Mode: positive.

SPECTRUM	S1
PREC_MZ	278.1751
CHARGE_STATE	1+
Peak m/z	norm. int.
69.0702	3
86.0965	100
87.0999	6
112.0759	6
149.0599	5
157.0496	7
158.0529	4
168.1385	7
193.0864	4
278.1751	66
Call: [M+H]+ of C16H23NO3, probably O=C(CCCCc1ccc(O)c(O)c1)N1CCCCC1. Estimated probability 0.80. It comes off at 219 s.
Chance of each structure for C16H23NO3 [M+H]+: O=C(CCCCc1ccc(O)c(O)c1)N1CCCCC1, p=80%; none of these, p=20%
Assigned peaks: m/z 86.0965 C5H12N+ (*N1CCCCC1); m/z 112.0759 C6H10NO+ (*C(=O)N1CCCCC1); m/z 149.0599 C9H9O2+; m/z 168.1385 C10H18NO+ (*CCCCC(=O)N1CCCCC1); m/z 193.0864 C11H13O3+ (*C(=O)CCCCc1ccc(O)c(O)c1); m/z 278.1751 C16H24NO3+ (precursor)

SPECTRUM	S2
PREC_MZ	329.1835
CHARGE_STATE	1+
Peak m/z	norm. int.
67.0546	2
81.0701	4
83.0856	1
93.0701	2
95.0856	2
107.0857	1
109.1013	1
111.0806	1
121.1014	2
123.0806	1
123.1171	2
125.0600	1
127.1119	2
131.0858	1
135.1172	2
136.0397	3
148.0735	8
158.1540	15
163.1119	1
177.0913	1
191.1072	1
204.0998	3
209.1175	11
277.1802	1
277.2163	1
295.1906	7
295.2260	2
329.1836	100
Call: Best ion formula, uncertain: C17H26N2NaO3+. A better scan would help confirm this. Estimated probability 0.71. It comes off at 219 s.
Assigned peaks: m/z 67.0546 C5H7+; m/z 81.0701 C6H9+; m/z 83.0856 C6H11+; m/z 93.0701 C7H9+; m/z 95.0856 C7H11+; m/z 107.0857 C8H11+; m/z 109.1013 C8H13+; m/z 111.0806 C7H11O+; m/z 121.1014 C9H13+; m/z 123.0806 C8H11O+; m/z 123.1171 C9H15+; m/z 125.0600 C7H9O2+; m/z 127.1119 C8H15O+; m/z 131.0858 C10H11+; m/z 135.1172 C10H15+; m/z 136.0397 C7H6NO2+; m/z 148.0735 C7H11NNaO+; m/z 158.1540 C9H20NO+; m/z 163.1119 C11H15O+; m/z 177.0913 C11H13O2+; m/z 191.1072 C12H15O2+; m/z 204.0998 C10H15NNaO2+; m/z 209.1175 C12H17O3+; m/z 277.1802 C17H25O3+; m/z 329.1836 C17H26N2NaO3+ (precursor)

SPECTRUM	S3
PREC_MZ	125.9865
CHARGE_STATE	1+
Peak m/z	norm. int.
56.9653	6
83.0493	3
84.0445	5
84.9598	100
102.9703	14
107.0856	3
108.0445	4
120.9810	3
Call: Likely calcium adduct ion: CaC3H4NO2+. Estimated probability 0.65. It comes off at 220 s.

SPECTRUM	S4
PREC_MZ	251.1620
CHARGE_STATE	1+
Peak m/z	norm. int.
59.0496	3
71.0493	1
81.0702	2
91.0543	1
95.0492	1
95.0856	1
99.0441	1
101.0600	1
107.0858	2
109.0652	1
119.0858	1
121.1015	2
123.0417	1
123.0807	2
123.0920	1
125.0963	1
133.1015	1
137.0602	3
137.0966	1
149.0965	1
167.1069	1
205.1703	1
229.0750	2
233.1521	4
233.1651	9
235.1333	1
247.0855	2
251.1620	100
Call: Best ion formula, uncertain: C13H24NaO3+. A better scan would help confirm this. Estimated probability 0.73. It comes off at 220 s.
Assigned peaks: m/z 59.0496 C3H7O+; m/z 71.0493 C4H7O+; m/z 81.0702 C6H9+; m/z 91.0543 C7H7+; m/z 95.0492 C6H7O+; m/z 95.0856 C7H11+; m/z 99.0441 C5H7O2+; m/z 101.0600 C5H9O2+; m/z 107.0858 C8H11+; m/z 109.0652 C7H9O+; m/z 119.0858 C9H11+; m/z 121.1015 C9H13+; m/z 123.0417 C5H8NaO2+; m/z 123.0807 C8H11O+; m/z 125.0963 C8H13O+; m/z 133.1015 C10H13+; m/z 137.0966 C9H13O+; m/z 149.0965 C10H13O+; m/z 167.1069 C10H15O2+; m/z 233.1521 C13H22NaO2+; m/z 251.1620 C13H24NaO3+ (precursor)

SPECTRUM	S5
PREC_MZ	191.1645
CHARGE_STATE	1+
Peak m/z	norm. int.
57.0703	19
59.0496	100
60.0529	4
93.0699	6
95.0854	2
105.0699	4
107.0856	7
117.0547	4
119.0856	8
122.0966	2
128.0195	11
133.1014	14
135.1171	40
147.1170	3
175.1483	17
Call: Ion C10H23O3+, likely [M+H]+ of C10H22O3; structure open. Class: Organooxygen compounds. Estimated probability 0.86. It comes off at 220 s.
Chance of each structure for C10H22O3 [M+H]+: 1-(1-butoxypropan-2-yloxy)propan-2-ol, CCCCOCC(C)OCC(C)O, p=17%; none of these, p=83%
Assigned peaks: m/z 57.0703 C4H9+; m/z 59.0496 C3H7O+; m/z 93.0699 C7H9+; m/z 107.0856 C8H11+

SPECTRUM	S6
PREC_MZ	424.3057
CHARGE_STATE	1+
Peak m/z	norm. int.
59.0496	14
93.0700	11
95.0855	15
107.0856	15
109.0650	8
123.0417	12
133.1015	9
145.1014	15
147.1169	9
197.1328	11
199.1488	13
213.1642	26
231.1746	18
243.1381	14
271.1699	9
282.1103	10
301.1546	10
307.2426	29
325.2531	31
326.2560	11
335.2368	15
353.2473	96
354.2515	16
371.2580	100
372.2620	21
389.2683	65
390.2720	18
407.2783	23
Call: Likely 3-alpha-7-beta-12-keto, CC(CCC(=O)O)C1CCC2C3C(O)CC4CC(O)CCC4(C)C3CC(=O)C12C or a close isomer (C24H38O5, [M+NH4]+). Estimated probability 0.82. It comes off at 221 s.
Chance of each structure for C24H38O5 [M+NH4]+: 3-alpha-7-beta-12-keto, CC(CCC(=O)O)C1CCC2C3C(O)CC4CC(O)CCC4(C)C3CC(=O)C12C, p=45%; CC(CCC(=O)O)C1CCC2C3C(=O)C(O)C4CC(O)CCC4(C)C3CCC12C, p=5%; 3alpha,12beta-Dihydroxy-11-oxo-5beta-cholan-24-oic Acid, CC(CCC(=O)O)C1CCC2C3CCC4CC(O)CCC4(C)C3C(=O)C(O)C12C, p=4%; CC(CCC(=O)O)C1CCC2C3OC(=O)CC4CC(O)CCC4(C)C3CCC12C, p=3%; CC(CCC(=O)O)C1CC(=O)C2C3CCC4CC(O)CCC4(C)C3CC(O)C12C, p=3%; none of these, p=40%
Assigned peaks: m/z 59.0496 C3H7O+; m/z 93.0700 C7H9+; m/z 95.0855 C7H11+; m/z 107.0856 C8H11+; m/z 109.0650 C7H9O+; m/z 133.1015 C10H13+; m/z 145.1014 C11H13+; m/z 147.1169 C11H15+; m/z 197.1328 C15H17+; m/z 199.1488 C15H19+; m/z 213.1642 C16H21+; m/z 231.1746 C16H23O+; m/z 307.2426 C23H31+; m/z 325.2531 C23H33O+; m/z 335.2368 C24H31O+; m/z 353.2473 C24H33O2+; m/z 371.2580 C24H35O3+; m/z 389.2683 C24H37O4+; m/z 407.2783 C24H39O5+

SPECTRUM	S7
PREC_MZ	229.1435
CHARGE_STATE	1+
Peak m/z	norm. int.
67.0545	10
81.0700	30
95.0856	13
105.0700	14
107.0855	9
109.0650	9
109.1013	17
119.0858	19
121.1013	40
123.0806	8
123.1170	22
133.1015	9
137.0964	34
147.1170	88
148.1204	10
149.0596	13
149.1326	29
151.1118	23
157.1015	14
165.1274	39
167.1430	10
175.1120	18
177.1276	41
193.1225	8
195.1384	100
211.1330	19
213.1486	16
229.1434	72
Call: Ion formula C12H21O4+; adduct and structure open. Estimated probability 1.00. It comes off at 221 s.
Assigned peaks: m/z 67.0545 C5H7+; m/z 81.0700 C6H9+; m/z 95.0856 C7H11+; m/z 105.0700 C8H9+; m/z 107.0855 C8H11+; m/z 109.0650 C7H9O+; m/z 109.1013 C8H13+; m/z 119.0858 C9H11+; m/z 121.1013 C9H13+; m/z 123.0806 C8H11O+; m/z 123.1170 C9H15+; m/z 133.1015 C10H13+; m/z 137.0964 C9H13O+; m/z 147.1170 C11H15+; m/z 149.0596 C9H9O2+; m/z 149.1326 C11H17+; m/z 151.1118 C10H15O+; m/z 157.1015 C12H13+; m/z 165.1274 C11H17O+; m/z 167.1430 C11H19O+; m/z 175.1120 C12H15O+; m/z 193.1225 C12H17O2+; m/z 211.1330 C12H19O3+; m/z 229.1434 C12H21O4+ (precursor)

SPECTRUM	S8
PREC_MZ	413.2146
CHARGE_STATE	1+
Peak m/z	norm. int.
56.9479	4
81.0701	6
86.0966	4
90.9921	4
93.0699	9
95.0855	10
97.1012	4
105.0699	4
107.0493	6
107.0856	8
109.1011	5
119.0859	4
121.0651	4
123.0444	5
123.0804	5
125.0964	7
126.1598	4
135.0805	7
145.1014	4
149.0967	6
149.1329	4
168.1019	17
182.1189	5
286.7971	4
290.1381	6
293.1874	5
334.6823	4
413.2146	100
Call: Fragments with one fitting formula: 149.1329 C11H17+, 149.0967 C10H13O+, 145.1014 C11H13+, 135.0805 C9H11O+, 125.0964 C8H13O+, 123.0804 C8H11O+, 123.0444 C7H7O2+, 121.0651 C8H9O+, 119.0859 C9H11+, 109.1011 C8H13+, 107.0856 C8H11+, 107.0493 C7H7O+, 105.0699 C8H9+, 97.1012 C7H13+, 95.0855 C7H11+, 93.0699 C7H9+, 86.0966 C5H12N+, 81.0701 C6H9+. No formula scored well. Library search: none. It comes off at 221 s.
